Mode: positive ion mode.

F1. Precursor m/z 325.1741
small (below 25%): [55.0550 / 81.0708 / 83.0864 / 86.0973 / 126.0236 / 126.0915 [C7H12NO+] / 136.0758 [C8H10NO+] / 163.0390 [C9H7O3+] / 165.0742 / 182.0590 / 183.0847 / 249.0944 / 281.1577]
large (above 25% of base peak): [164.0705 [C9H10NO2+] / 182.0814 [C9H12NO3+]]
Assignment: Tentative composition C16H25N2O5+. This spectrum alone may not be enough to confirm it. (p = 0.63). It comes off at 2.7 min.

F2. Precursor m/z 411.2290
small (below 25%): [70.0654 / 86.0964 [C5H12N+] / 107.0492 [C7H7O+] / 108.0807 [C7H10N+] / 120.0811 [C8H10N+] / 122.0978 / 139.0952 / 150.0932 / 169.1056 / 180.0802 / 181.1054 / 182.1182 [C10H16NO2+] / 214.1223 [C14H16NO+] / 274.1151 / 275.1465 / 287.1051 / 305.1849 [C17H25N2O3+] / 307.2058]
large (above 25% of base peak): [138.0916 [C8H12NO+] / 168.1019 [C9H14NO2+] / 180.1020 [C10H14NO2+] / 274.1431 [C16H20NO3+]]
Assignment: C24H31N2O4+; most likely C24H30N2O4 as [M+H]+. No structure assigned. (p = 0.87). It comes off at 2.7 min.

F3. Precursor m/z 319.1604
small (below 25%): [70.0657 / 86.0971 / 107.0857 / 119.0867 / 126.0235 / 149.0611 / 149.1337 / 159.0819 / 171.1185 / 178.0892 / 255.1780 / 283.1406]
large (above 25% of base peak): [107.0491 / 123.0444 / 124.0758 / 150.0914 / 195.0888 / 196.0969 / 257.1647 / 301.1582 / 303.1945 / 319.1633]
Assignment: Mass differences fit 2 H2O to 283.1406. Fragments with one fitting formula: 107.0857 C8H11+, 86.0971 C5H12N+, 70.0657 C4H8N+. Often a marker: 86.0971 (leucine or isoleucine immonium); isomers are possible. It comes off at 2.7 min.

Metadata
Organism or sample type: Mus musculus
Mass spectrometer: Q-Exactive
Preparation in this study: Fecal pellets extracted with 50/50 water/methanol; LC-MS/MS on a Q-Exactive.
Dose: 8 weeks
Setting: In chamber
Extract: 50/50 water/methanol
Time: collection 7
Genotype: LDLR knockout
Latitude and longitude as deposited: 32.84 N, 117.26 W
Medium: high-fat diet
Material: feces
Cage: 2
Treatment: intermittent hypoxia (IHH)
Study: Mouse Fecal Metabolites
Repository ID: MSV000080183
